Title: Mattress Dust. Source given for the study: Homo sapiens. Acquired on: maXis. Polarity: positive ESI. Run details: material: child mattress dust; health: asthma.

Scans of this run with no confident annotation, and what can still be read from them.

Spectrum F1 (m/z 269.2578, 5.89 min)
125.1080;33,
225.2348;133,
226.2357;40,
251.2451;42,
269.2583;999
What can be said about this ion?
Ion formula probably C16H33N2O+.
Candidates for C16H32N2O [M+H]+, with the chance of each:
- 2-(2-undecyl-4,5-dihydroimidazol-1-yl)ethanol, CCCCCCCCCCCC1=NCCN1CCO 0.42
- 3-(4,5-dihydro-1H-imidazol-2-yl)tridecan-2-ol, CCCCCCCCCCC(C1=NCCN1)C(C)O 0.03
- none of these 0.55
Annotated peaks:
- 125.1080 = C7H13N2+
- 225.2348 = C14H29N2+ (loss of C2H4O)
- 251.2451 = C16H31N2+ (loss of H2O)
- 269.2583 = C16H33N2O+ precursor

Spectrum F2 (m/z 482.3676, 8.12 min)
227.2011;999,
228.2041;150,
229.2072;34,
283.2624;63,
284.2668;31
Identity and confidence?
[M+NH4]+ of C24H48O8; probably CCCCCCCCCCCC(=O)OCCOCCOCCOCCOCCOCCO or a near isomer. Likely class: Fatty Acyls.
Candidates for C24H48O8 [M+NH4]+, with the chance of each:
- CCCCCCCCCCCC(=O)OCCOCCOCCOCCOCCOCCO 0.76
- none of these 0.24
Annotated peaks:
- 227.2011 = C14H27O2+

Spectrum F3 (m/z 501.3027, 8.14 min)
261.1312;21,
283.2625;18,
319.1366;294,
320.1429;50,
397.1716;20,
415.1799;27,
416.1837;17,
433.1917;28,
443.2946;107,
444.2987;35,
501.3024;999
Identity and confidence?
[M+Na]+ of C24H46O9; probably CCCCCCCCCCCC(=O)OCCOCCOCCOCCOCCOCC(=O)O or a near isomer. Likely class: Carboxylic acids and derivatives.
Candidates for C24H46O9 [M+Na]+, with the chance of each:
- CCCCCCCCCCCC(=O)OCCOCCOCCOCCOCCOCC(=O)O 0.72
- none of these 0.28
Annotated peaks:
- 283.2625 = C18H35O2+
- 443.2946 = C22H44NaO7+ (loss of C2H2O2)
- 501.3024 = C24H46NaO9+ precursor

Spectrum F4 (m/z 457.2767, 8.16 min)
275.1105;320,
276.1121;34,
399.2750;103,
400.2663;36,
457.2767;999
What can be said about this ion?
[M+Na]+ of C22H42O8; a weak lead is CCCCCCCCCCCC(=O)OCCOCCOCCOCCOCC(=O)O or something close to it. Likely class: Carboxylic acids and derivatives. A better scan would help confirm this.
Candidates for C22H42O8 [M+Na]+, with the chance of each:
- CCCCCCCCCCCC(=O)OCCOCCOCCOCCOCC(=O)O 0.64
- none of these 0.36

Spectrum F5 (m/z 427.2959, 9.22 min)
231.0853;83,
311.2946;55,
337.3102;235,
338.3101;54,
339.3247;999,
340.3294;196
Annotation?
Formula candidates: C24H44O4P+, score 0.16.
